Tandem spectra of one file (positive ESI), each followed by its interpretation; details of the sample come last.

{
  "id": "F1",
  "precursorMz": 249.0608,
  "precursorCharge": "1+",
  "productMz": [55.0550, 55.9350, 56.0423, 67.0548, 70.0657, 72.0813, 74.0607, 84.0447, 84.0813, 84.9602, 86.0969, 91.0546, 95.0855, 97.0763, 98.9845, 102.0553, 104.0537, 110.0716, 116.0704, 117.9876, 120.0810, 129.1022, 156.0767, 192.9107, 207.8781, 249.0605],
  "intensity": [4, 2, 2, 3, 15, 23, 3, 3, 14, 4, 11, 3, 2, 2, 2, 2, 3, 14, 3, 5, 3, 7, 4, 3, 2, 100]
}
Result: Fragments with one fitting formula: 156.0767 C6H10N3O2+, 102.0553 C4H8NO2+, 97.0763 C5H9N2+, 84.0447 C4H6NO+, 74.0607 C3H8NO+, 70.0657 C4H8N+, 55.0550 C4H7+. Possible markers: 70.0657 (proline immonium). Elutes at 71 s.

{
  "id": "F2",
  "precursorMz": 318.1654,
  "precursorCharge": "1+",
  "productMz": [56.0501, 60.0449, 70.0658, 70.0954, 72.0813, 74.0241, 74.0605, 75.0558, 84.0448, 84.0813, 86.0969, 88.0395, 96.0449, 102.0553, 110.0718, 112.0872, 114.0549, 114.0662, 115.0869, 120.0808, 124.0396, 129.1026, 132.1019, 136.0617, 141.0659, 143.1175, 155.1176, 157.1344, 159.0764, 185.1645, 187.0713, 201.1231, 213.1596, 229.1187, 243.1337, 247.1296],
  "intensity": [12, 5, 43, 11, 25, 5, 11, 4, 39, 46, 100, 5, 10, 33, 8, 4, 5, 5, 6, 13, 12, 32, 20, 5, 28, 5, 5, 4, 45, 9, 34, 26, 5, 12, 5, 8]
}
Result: C13H24N3O6+; most likely C13H23N3O6 as [M+H]+. No structure assigned. Elutes at 70 s.
Assigned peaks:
- 247.1296 C10H19N2O5+ loss of C3H5NO
- 243.1337 C11H19N2O4+ loss of C2H5NO2
- 229.1187 C10H17N2O4+ loss of C3H7NO2
- 213.1596 C11H21N2O2+
- 201.1231 C9H17N2O3+
- 187.0713 C7H11N2O4+
- 185.1645 C10H21N2O+
- 159.0764 C6H11N2O3+
- 157.1344 C8H17N2O+
- 155.1176 C8H15N2O+
- 143.1175 C7H15N2O+
- 141.0659 C6H9N2O2+
- 136.0617 C4H10NO4+
- 132.1019 C6H14NO2+
- 129.1026 C6H13N2O+
- 124.0396 C6H6NO2+
- 120.0808 C8H10N+
- 115.0869 C5H11N2O+
- 114.0662 C4H8N3O+
- 114.0549 C5H8NO2+
- 112.0872 C5H10N3+
- 110.0718 C5H8N3+
- 102.0553 C4H8NO2+
- 96.0449 C5H6NO+
- 88.0395 C3H6NO2+
- 86.0969 C5H12N+
- 84.0813 C5H10N+
- 84.0448 C4H6NO+
- 75.0558 C2H7N2O+
- 74.0605 C3H8NO+
- 74.0241 C2H4NO2+
- 72.0813 C4H10N+
- 70.0658 C4H8N+
- 60.0449 C2H6NO+
- 56.0501 C3H6N+
Possible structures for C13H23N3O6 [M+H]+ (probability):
- Gly-Glu-Leu, CC(C)CC(NC(=O)C(CCC(=O)O)NC(=O)CN)C(=O)O, p=0.16
- Leu-Glu-Gly, CC(C)CC(N)C(=O)NC(CCC(=O)O)C(=O)NCC(=O)O, p=0.08
- Ala-Asp-Ile, CCC(C)C(NC(=O)C(CC(=O)O)NC(=O)C(C)N)C(=O)O, p=0.07
- Glu-Gly-Ile, CCC(C)C(NC(=O)CNC(=O)C(N)CCC(=O)O)C(=O)O, p=0.07
- Gly-Glu-Ile, CCC(C)C(NC(=O)C(CCC(=O)O)NC(=O)CN)C(=O)O, p=0.06
- none of these, p=0.56

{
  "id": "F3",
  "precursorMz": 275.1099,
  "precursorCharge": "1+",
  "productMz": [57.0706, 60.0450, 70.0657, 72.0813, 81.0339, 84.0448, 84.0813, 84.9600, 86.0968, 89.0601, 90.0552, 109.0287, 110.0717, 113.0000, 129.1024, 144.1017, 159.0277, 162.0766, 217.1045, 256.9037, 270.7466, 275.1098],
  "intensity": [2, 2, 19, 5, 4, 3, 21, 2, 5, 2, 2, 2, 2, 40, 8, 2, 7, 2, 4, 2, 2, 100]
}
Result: Fragments with one fitting formula: 90.0552 C3H8NO2+, 89.0601 C4H9O2+, 86.0968 C5H12N+, 84.0448 C4H6NO+, 81.0339 C5H5O+, 72.0813 C4H10N+, 70.0657 C4H8N+, 60.0450 C2H6NO+, 57.0706 C4H9+. Possible markers: 70.0657 (proline immonium). Elutes at 68 s.

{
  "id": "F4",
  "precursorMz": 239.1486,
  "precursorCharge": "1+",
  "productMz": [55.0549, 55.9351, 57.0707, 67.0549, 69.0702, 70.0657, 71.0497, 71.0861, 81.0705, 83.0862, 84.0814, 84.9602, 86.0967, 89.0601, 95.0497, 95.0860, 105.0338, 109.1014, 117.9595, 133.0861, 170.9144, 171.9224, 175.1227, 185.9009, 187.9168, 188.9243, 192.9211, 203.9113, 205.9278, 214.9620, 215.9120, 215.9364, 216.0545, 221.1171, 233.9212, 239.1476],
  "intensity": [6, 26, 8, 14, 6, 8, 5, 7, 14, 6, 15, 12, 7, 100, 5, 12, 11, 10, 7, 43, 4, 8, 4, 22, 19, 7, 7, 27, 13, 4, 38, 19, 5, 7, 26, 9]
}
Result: Fragments with one fitting formula: 109.1014 C8H13+, 95.0860 C7H11+, 95.0497 C6H7O+, 89.0601 C4H9O2+, 86.0967 C5H12N+, 84.0814 C5H10N+, 83.0862 C6H11+, 81.0705 C6H9+, 71.0861 C5H11+, 70.0657 C4H8N+, 69.0702 C5H9+, 67.0549 C5H7+, 57.0707 C4H9+, 55.0549 C4H7+. Possible markers: 89.0601 (polyethylene glycol unit). Elutes at 78 s.

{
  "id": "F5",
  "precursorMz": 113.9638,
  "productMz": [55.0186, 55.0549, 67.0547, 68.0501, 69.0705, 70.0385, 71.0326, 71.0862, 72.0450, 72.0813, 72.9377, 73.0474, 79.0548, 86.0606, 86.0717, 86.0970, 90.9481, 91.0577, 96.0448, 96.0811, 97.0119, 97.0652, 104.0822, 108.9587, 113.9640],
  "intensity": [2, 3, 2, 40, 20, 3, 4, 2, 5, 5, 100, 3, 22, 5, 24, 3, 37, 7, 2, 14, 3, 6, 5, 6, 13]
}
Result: Reads as iron adduct ion (FeC2H4NO+). Elutes at 72 s.

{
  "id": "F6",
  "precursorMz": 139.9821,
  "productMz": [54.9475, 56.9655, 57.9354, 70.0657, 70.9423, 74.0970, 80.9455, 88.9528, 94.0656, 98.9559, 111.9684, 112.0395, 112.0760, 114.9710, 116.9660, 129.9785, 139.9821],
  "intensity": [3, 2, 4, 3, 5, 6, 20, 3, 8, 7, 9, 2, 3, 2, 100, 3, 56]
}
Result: Likely inorganic or metal-containing ion. Elutes at 78 s.

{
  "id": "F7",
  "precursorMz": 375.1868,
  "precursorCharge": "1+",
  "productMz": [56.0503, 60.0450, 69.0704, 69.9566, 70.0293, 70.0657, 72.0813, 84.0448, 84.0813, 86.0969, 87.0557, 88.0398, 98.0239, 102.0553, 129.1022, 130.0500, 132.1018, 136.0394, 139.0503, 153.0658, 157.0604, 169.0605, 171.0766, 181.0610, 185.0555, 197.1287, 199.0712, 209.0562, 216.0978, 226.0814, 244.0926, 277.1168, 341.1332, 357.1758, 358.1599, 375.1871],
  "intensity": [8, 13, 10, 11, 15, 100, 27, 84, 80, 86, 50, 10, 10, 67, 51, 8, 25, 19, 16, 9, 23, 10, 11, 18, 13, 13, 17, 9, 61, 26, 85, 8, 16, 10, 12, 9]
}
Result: [M+H]+ of C15H26N4O7; a weak lead is Asn-Glu-Ile, CCC(C)C(NC(=O)C(CCC(=O)O)NC(=O)C(N)CC(N)=O)C(=O)O or something close to it. Class: Polypeptides. Elutes at 72 s.
Assigned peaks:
- 375.1871 C15H27N4O7+ (precursor)
- 358.1599 C15H24N3O7+ loss of NH3
- 244.0926 C9H14N3O5+
- 216.0978 C8H14N3O4+
- 199.0712 C8H11N2O4+
- 197.1287 C10H17N2O2+
- 185.0555 C7H9N2O4+
- 181.0610 C8H9N2O3+
- 171.0766 C7H11N2O3+
- 169.0605 C7H9N2O3+
- 157.0604 C6H9N2O3+
- 153.0658 C7H9N2O2+
- 139.0503 C6H7N2O2+
- 136.0394 C7H6NO2+
- 132.1018 C6H14NO2+
- 130.0500 C5H8NO3+
- 129.1022 C6H13N2O+
- 102.0553 C4H8NO2+
- 98.0239 C4H4NO2+
- 88.0398 C3H6NO2+
- 87.0557 C3H7N2O+
- 86.0969 C5H12N+
- 84.0813 C5H10N+
- 84.0448 C4H6NO+
- 72.0813 C4H10N+
- 70.0657 C4H8N+
- 70.0293 C3H4NO+
- 69.0704 C5H9+
- 60.0450 C2H6NO+
- 56.0503 C3H6N+
Possible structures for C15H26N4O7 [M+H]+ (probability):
- Asn-Glu-Ile, CCC(C)C(NC(=O)C(CCC(=O)O)NC(=O)C(N)CC(N)=O)C(=O)O, p=0.34
- Asn-Glu-Leu, CC(C)CC(NC(=O)C(CCC(=O)O)NC(=O)C(N)CC(N)=O)C(=O)O, p=0.03
- none of these, p=0.63

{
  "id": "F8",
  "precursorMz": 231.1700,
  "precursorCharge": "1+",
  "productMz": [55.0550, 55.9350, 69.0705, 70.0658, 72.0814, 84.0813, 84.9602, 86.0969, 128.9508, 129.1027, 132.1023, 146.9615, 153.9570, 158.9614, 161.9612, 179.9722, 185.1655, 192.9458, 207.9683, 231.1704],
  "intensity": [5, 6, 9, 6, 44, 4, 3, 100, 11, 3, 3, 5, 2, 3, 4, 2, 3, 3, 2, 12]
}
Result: [M+H]+ of C11H22N2O3; a weak lead is ValylIsoleucine, CCC(C)C(NC(=O)C(N)C(C)C)C(=O)O or something close to it. Class: Carboxylic acids and derivatives. Elutes at 69 s.
Assigned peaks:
- 231.1704 C11H23N2O3+ (precursor)
- 86.0969 C5H12N+
- 84.0813 C5H10N+
- 72.0814 C4H10N+
- 70.0658 C4H8N+
- 69.0705 C5H9+
- 55.0550 C4H7+
Possible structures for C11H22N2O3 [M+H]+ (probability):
- ValylIsoleucine, CCC(C)C(NC(=O)C(N)C(C)C)C(=O)O, p=0.10
- Valylleucine, CC(C)CC(NC(=O)C(N)C(C)C)C(=O)O, p=0.08
- none of these, p=0.82

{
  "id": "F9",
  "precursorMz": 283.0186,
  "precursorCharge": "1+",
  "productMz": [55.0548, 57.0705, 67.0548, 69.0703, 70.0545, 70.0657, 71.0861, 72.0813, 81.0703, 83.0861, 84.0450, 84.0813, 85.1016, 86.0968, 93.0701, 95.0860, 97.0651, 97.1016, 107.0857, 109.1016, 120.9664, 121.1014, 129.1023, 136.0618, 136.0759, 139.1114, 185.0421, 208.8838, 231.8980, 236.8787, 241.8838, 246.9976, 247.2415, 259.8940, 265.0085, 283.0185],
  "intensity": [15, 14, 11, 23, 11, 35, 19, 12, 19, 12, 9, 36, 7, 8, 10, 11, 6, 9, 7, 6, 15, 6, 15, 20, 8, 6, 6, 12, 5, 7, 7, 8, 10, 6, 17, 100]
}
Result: Formula candidates: C10H12BrN4O+ (72% of fragment height). Losses from the precursor: H2O to 265.0085, H3PO4 to 185.0421, C6H10O5 to 120.9664. Fragments with one fitting formula: 81.0703 C6H9+, 72.0813 C4H10N+, 71.0861 C5H11+, 70.0657 C4H8N+, 69.0703 C5H9+, 67.0548 C5H7+, 57.0705 C4H9+, 55.0548 C4H7+. Possible markers: 70.0657 (proline immonium). Elutes at 69 s.

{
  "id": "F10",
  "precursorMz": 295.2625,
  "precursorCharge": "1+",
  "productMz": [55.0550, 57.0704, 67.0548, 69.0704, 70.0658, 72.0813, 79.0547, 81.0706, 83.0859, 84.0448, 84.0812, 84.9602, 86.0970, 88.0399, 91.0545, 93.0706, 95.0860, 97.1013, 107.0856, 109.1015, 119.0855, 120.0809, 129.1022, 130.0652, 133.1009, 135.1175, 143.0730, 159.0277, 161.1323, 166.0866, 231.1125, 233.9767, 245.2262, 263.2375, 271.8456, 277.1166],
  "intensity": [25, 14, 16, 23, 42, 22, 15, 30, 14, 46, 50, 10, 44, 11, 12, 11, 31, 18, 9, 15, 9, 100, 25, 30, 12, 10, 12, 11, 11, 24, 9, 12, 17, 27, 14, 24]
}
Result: Losses from the precursor: CH4O to 263.2375. Fragments with one fitting formula: 135.1175 C10H15+, 109.1015 C8H13+, 107.0856 C8H11+, 97.1013 C7H13+, 95.0860 C7H11+, 93.0706 C7H9+, 91.0545 C7H7+, 88.0399 C3H6NO2+, 86.0970 C5H12N+, 84.0812 C5H10N+, 84.0448 C4H6NO+, 83.0859 C6H11+, 81.0706 C6H9+, 79.0547 C6H7+, 72.0813 C4H10N+, 70.0658 C4H8N+, 69.0704 C5H9+, 67.0548 C5H7+, 57.0704 C4H9+, 55.0550 C4H7+. Possible markers: 86.0970 (leucine or isoleucine immonium), 84.0812 (lysine or pipecolate immonium), 84.0448 (glutamate or glutamine fragment). Elutes at 67 s.

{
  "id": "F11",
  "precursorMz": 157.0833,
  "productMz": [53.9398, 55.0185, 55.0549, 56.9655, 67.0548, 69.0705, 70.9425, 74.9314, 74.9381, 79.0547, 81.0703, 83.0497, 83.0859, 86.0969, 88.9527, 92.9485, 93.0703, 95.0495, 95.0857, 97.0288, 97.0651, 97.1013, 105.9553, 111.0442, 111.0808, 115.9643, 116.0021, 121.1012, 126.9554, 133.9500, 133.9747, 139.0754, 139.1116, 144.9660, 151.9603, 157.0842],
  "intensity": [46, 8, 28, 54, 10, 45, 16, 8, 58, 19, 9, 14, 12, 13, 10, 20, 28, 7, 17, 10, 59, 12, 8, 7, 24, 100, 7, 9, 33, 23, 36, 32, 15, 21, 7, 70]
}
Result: Fragments with one fitting formula: 97.0288 C5H5O2+, 83.0497 C5H7O+. Elutes at 74 s.

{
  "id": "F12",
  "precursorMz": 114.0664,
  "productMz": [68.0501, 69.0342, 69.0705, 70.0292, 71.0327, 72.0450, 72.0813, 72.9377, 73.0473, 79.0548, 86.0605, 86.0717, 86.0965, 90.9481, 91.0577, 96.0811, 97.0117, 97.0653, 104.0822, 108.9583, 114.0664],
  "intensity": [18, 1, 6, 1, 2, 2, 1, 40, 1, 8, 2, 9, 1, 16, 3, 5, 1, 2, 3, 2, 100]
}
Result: Ion formula probably C4H8N3O+. Elutes at 68 s.

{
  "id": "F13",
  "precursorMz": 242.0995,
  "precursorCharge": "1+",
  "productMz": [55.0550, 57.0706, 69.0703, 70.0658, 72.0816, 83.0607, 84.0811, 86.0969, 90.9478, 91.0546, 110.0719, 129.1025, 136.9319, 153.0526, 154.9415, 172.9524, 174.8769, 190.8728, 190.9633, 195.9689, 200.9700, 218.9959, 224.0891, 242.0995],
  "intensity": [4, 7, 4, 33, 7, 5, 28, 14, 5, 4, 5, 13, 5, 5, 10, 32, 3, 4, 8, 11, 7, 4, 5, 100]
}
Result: Ion formula C9H17NNaO5+; adduct and structure open. This scan alone may not settle the call. Elutes at 67 s.

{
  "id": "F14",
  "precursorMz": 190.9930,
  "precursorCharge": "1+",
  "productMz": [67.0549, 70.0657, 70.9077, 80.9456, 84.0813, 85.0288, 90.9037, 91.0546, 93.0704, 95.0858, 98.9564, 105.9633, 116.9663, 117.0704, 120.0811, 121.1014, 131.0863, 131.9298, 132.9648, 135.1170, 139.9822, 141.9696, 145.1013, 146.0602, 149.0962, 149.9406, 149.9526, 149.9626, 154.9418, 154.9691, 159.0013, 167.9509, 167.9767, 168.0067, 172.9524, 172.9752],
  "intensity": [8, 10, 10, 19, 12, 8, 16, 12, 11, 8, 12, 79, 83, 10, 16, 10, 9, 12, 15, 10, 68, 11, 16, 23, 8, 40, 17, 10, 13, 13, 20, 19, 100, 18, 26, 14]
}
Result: Likely inorganic or metal-containing ion. Elutes at 80 s.

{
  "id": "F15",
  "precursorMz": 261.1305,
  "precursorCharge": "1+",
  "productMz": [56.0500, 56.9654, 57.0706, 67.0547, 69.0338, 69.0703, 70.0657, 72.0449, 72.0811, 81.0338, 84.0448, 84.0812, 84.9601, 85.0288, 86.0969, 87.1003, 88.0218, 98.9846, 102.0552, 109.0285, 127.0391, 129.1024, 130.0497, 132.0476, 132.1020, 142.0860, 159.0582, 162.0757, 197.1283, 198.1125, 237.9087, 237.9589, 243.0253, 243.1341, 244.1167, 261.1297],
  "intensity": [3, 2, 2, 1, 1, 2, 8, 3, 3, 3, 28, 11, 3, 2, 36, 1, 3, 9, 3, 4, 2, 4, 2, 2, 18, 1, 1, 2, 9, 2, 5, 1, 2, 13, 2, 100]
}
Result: Fragments with one fitting formula: 102.0552 C4H8NO2+, 81.0338 C5H5O+, 56.0500 C3H6N+. Elutes at 65 s.

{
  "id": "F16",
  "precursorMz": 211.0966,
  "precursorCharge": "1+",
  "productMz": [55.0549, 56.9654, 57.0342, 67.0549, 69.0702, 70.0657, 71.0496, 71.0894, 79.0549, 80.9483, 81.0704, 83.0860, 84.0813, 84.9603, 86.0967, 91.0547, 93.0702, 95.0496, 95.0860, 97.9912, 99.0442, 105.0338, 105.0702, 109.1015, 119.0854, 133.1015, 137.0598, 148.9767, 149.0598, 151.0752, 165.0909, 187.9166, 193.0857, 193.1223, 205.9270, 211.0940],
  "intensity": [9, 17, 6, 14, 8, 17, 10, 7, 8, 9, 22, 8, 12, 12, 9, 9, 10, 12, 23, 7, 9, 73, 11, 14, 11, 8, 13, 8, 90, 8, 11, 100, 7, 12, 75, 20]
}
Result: Losses from the precursor: CH2O2 to 165.0909. Fragments with one fitting formula: 133.1015 C10H13+, 119.0854 C9H11+, 109.1015 C8H13+, 105.0702 C8H9+, 95.0860 C7H11+, 95.0496 C6H7O+, 93.0702 C7H9+, 91.0547 C7H7+, 83.0860 C6H11+, 81.0704 C6H9+, 79.0549 C6H7+, 71.0496 C4H7O+, 70.0657 C4H8N+, 69.0702 C5H9+, 67.0549 C5H7+, 57.0342 C3H5O+, 55.0549 C4H7+. Possible markers: 70.0657 (proline immonium). Elutes at 80 s.

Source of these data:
Sample origin: Golden Syrian hamster
MS platform: Q Exactive Plus
Preparation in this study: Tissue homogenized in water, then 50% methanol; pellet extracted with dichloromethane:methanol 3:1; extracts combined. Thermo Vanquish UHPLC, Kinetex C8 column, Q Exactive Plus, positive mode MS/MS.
Treatment: antibiotics
Health: infected with Leishmania donovani
Material: gut
Method: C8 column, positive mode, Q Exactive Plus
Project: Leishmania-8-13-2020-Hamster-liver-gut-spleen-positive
